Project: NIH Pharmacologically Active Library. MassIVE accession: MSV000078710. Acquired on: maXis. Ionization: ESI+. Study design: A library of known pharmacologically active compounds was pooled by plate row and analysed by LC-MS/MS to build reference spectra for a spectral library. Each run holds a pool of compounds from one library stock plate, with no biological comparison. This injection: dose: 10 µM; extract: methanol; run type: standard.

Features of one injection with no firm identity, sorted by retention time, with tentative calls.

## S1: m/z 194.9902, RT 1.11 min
156.9749 89
138.9637 100 C3NaO5+
135.1172 77
Annotation: Best ion formula, uncertain: C6H4NaO6+. (p = 0.60).
Candidates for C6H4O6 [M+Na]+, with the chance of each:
Tetrahydroxyquinone, O=C1C(O)=C(O)C(=O)C(O)=C1O, p=35%
other, p=65%

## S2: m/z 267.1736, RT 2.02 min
181.0897 37
167.0705 20 C9H11O3+
166.0628 100
165.0579 19
151.0394 12 C8H7O3+
135.0450 12 C8H7O2+
133.0340 12
123.0545 12 C6H7N2O+
105.0384 13
79.0440 13
Annotation: Tentatively Trimetazidine, COc1ccc(CN2CCNCC2)c(OC)c1OC or a related isomer (C14H22N2O3, [M+H]+). This scan alone may not settle the call. (p = 0.69).
Candidates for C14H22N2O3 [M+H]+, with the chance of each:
Trimetazidine, COc1ccc(CN2CCNCC2)c(OC)c1OC, p=35%
other, p=65%

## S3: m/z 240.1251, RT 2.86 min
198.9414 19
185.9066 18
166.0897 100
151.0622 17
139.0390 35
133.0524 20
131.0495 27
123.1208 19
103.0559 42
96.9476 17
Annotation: Best ion formula, uncertain: C12H18NO4+. Some main peaks are unassigned, so the spectrum may be mixed.

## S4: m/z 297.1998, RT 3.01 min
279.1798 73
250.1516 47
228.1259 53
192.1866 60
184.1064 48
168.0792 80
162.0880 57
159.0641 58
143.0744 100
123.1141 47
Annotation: Best ion formula, uncertain: C19H25N2O+. This scan alone may not settle the call. Some main peaks are unassigned, so the spectrum may be mixed.

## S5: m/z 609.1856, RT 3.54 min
397.9368 7
343.0768 7 C18H15O7+
303.0806 8
302.0698 44
301.0704 100 C16H13O6+
286.0428 12
259.3218 8
129.0538 7 C6H9O3+
77.8857 7
56.0870 7
Annotation: Tentatively Diosmin, COc1ccc(-c2cc(=O)c3c(O)cc(OC4OC(COC5OC(C)C(O)C(O)C5O)C(O)C(O)C4O)cc3o2)cc1O or a related isomer (C28H32O15, [M+H]+). (p = 0.58)

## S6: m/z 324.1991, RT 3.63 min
168.0876 11
167.0860 100 C13H11+
166.0769 34
165.0700 41 C13H9+
165.0021 6
152.0625 28
135.1149 6 C10H15+
128.9588 6
112.1137 39
82.0933 5
Annotation: Best ion formula, uncertain: C21H26NO2+. (p = 0.80)

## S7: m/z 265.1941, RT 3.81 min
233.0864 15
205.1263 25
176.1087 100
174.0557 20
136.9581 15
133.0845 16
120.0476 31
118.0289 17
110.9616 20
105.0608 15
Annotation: Best ion formula, uncertain: C15H25N2O2+. Some main peaks are unassigned, so the spectrum may be mixed.

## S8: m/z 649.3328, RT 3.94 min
476.0469 14
438.4419 16
413.2638 23
337.1599 33
336.1564 100 C22H20F2N+
333.2139 16 C20H27F2N2+
224.1521 13
198.0804 13
160.0519 44
131.8749 14
Annotation: [2M+H]+ of C20H21FN2O; best candidate, uncertain: Citalopram, CN(C)CCCC1(c2ccc(F)cc2)OCc2cc(C#N)ccc21. This ion alone may not settle the call. (p = 0.54)

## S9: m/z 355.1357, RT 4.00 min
287.0591 13
286.0559 65
285.0682 43
284.0609 100 C14H16Cl2NO+
206.2382 9
160.9717 13
159.9814 11
158.9804 22
98.0966 17 C6H12N+
65.0588 8
Annotation: C18H25Cl2N2O+; most likely C18H24Cl2N2O as [M+H]+. No structure assigned. (p = 0.81).
Candidates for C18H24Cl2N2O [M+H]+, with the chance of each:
O=C(Cc1ccc(Cl)c(Cl)c1)N1CCCCC1CN1CCCC1, p=44%
CN(C(=O)c1ccc(Cl)c(Cl)c1)C1CCCCC1N1CCCC1, p=6%
O=C(Cc1ccc(Cl)c(Cl)c1)NC1CCCCC1N1CCCC1, p=3%
other, p=47%

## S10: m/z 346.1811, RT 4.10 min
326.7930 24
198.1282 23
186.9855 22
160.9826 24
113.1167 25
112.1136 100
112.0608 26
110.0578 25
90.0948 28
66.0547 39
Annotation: Best ion formula, uncertain: C21H25NNaO2+. This ion alone may not settle the call. Some main peaks are unassigned, so the spectrum may be mixed.

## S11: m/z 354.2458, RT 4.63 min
279.0858 12
240.1025 10 C15H14NO2+
220.9276 10
210.1378 10
167.0839 100 C13H11+
165.0667 13
160.1451 10
105.0720 29
99.0279 11
85.9810 10
Annotation: C23H32NO2+; most likely C23H31NO2 as [M+H]+. No structure assigned. Likely class: Benzene and substituted derivatives. (p = 0.72).
Candidates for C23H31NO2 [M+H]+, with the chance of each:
Proadifen, CCCC(C(=O)OCCN(CC)CC)(c1ccccc1)c1ccccc1, p=25%
Acetylmethadol, CCC(OC(C)=O)C(CC(C)N(C)C)(c1ccccc1)c1ccccc1, p=20%
other, p=55%

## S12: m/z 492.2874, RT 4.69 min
406.0290 23
377.0025 23
344.2132 33
343.2014 100 C25H27O+
332.8542 24
312.8940 25
174.1344 25
147.0623 54 C7H9F2O+
135.0617 25
109.0457 23
Annotation: [M+H]+ of C30H35F2N3O, probably Lidoflazine, Cc1cccc(C)c1NC(=O)CN1CCN(CCCC(c2ccc(F)cc2)c2ccc(F)cc2)CC1. This scan alone may not settle the call. (p = 0.87).
Candidates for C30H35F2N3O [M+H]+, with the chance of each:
Lidoflazine, Cc1cccc(C)c1NC(=O)CN1CCN(CCCC(c2ccc(F)cc2)c2ccc(F)cc2)CC1, p=87%
other, p=13%

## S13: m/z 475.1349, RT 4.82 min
305.8644 26
249.0307 28
248.0497 24
247.0406 54
234.0868 25 C14H13NNaO+
208.0829 36
152.0248 26
147.9950 100
138.0314 29 C8H5NNa+
137.0223 87
Annotation: Best ion formula, uncertain: C24H24N2NaO5S+. This ion alone may not settle the call. (p = 0.69)

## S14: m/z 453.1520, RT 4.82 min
327.1368 20
309.1243 16
279.1119 39 C17H15N2O2+
249.1029 17
247.0883 22
237.1044 28 C12H17N2OS+
219.0905 58 C15H11N2+
196.0967 19
195.0920 100 C13H11N2+
167.0710 17 C9H11O3+
Annotation: C24H25N2O5S+; most likely C24H24N2O5S as [M+H]+. No structure assigned. (p = 0.74).
Candidates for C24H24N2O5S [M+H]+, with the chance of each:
CCCC(=O)N(c1ccccc1C=Cc1cc[n+]([O-])cc1)S(=O)(=O)c1ccc(OC)cc1, p=48%
other, p=52%

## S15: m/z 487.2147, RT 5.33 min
487.2098 84 precursor
446.1656 41
445.1605 100 C23H21N6O4+
403.1515 31
403.1165 62 C20H15N6O4+
402.1558 89 C22H20N5O3+
386.0870 48 C20H12N5O4+
360.1092 80
244.0584 39
202.0633 45 C15H8N+
Annotation: [M+H]+ of C26H26N6O4; best candidate, uncertain: CCCn1c(=O)c2nc(-c3ccc(OCC(=O)Nc4ccc(C#N)cc4)cc3)[nH]c2n(CCC)c1=O. (p = 0.66)

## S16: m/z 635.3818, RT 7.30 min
635.3771 100 precursor
632.4134 47
576.3663 33
575.3531 90 C31H52NaO8+
515.3367 28
464.2339 44
463.2302 75 C23H36NaO8+
403.2074 32 C21H32NaO6+
251.0922 29 C13H15O5+
215.0720 27 C13H11O3+
Annotation: C33H56NaO10+; most likely C33H56O10 as [M+Na]+. No structure assigned. (p = 0.76)

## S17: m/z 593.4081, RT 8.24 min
591.3848 100
533.3800 41 C30H54NaO6+
482.2791 29
481.2774 66 C24H42NaO8+
479.2598 39 C24H40NaO8+
213.0762 85 C10H13O5+
211.0616 27 C10H11O5+
195.0636 26
167.0703 31 C9H11O3+
149.0594 37 C9H9O2+
Annotation: Composition C32H58NaO8+; not identified further. This scan alone may not settle the call. (p = 0.91)

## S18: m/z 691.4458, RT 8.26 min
691.4394 100 precursor
688.4751 23
632.4247 13
631.4146 25 C35H60NaO8+
407.1664 15 C19H28NaO8+
325.1633 17
251.0924 68 C13H15O5+
233.0782 16
223.0975 15 C12H15O4+
205.0861 49 C12H13O3+
Annotation: Best ion formula, uncertain: C37H64NaO10+. (p = 0.59)

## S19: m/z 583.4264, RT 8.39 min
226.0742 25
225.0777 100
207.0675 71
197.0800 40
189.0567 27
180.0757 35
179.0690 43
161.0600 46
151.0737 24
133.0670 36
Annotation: Best ion formula, uncertain: C33H59O8+. This ion alone may not settle the call. Some main peaks are unassigned, so the spectrum may be mixed.

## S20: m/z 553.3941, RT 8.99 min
551.6282 31
550.6369 26
550.6295 21
316.1731 35
315.1647 23 C16H27O4S+
314.1864 45
313.1781 100 C15H30NaO3S+
298.3340 25
264.1935 20
263.1992 21
Annotation: Best ion formula, uncertain: C30H58NaO5S+. This scan alone may not settle the call. (p = 0.63).
Candidates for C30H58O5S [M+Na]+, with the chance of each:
Didodecyl 3,3'-sulphinylbispropionate, CCCCCCCCCCCCOC(=O)CC[S+]([O-])CCC(=O)OCCCCCCCCCCCC, p=20%
other, p=80%
